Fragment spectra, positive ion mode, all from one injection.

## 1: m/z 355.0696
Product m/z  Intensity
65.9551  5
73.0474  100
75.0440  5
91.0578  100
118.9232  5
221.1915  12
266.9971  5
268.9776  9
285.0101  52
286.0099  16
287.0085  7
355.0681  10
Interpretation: Reads as siloxane background ion. RT 15.0 min.

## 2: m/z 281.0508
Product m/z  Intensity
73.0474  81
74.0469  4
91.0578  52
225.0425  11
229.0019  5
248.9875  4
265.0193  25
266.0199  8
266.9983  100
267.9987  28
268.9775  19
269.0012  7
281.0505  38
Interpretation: Reads as siloxane background ion. RT 15.0 min.

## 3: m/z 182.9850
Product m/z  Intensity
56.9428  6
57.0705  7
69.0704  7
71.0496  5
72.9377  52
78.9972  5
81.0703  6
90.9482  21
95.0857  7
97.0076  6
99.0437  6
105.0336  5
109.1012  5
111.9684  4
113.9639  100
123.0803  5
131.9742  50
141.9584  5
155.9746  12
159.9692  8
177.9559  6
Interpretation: Reads as inorganic or metal-containing ion. A better scan would help confirm this. RT 15.0 min.

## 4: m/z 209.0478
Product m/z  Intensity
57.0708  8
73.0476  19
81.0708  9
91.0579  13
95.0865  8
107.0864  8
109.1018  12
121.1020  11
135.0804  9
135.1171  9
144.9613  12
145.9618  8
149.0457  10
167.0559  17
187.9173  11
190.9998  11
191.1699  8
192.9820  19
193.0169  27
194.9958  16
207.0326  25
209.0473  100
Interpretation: No annotation. RT 15.0 min.

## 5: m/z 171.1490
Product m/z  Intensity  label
55.0549  17  C4H7+
57.0342  52  C3H5O+
57.0705  15  C4H9+
69.0704  7  C5H9+
72.0450  100  C3H6NO+
72.0815  6  C4H10N+
72.9378  6
73.0475  11
83.0861  29  C6H11+
88.0222  12
89.0714  95  C3H9N2O+
89.9643  12
91.0578  8
98.0604  7  C5H8NO+
116.0709  7
117.9587  8
131.0856  27
132.0656  7
132.0802  11
146.0813  26
147.9688  9
171.1492  70  precursor
Interpretation: Ion C9H19N2O+, likely [M+H]+ of C9H18N2O; structure open. RT 15.0 min.

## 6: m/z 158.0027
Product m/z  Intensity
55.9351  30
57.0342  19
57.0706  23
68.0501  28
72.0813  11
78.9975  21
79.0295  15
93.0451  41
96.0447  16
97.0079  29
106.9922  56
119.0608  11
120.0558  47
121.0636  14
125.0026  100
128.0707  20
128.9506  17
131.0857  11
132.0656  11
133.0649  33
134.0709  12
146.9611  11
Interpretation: Small ions: 79.0295 C4H3N2+. RT 15.0 min.

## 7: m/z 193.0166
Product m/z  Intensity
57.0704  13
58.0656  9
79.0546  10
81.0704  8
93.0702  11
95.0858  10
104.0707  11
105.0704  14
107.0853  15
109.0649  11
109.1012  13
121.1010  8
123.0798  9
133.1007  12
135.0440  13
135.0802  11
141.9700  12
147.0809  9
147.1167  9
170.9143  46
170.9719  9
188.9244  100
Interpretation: Small ions: 57.0704 C4H9+. RT 15.0 min.

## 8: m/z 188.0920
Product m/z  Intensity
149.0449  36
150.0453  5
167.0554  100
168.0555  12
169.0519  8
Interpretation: Reads as siloxane background ion. RT 15.0 min.

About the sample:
Source given for the study: environmental samples
Acquired on: Q Exactive HF
Study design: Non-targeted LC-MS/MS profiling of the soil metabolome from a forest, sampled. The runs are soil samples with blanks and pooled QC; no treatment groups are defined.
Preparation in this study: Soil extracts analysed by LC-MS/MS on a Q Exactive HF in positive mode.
Setting: forest
Method: positive mode LC-MS/MS, Q Exactive HF
Material: forest soil
Title: Tuebingen Forest Soil Meta-Metabolome
Tags: Soil, Meta-Metabolome
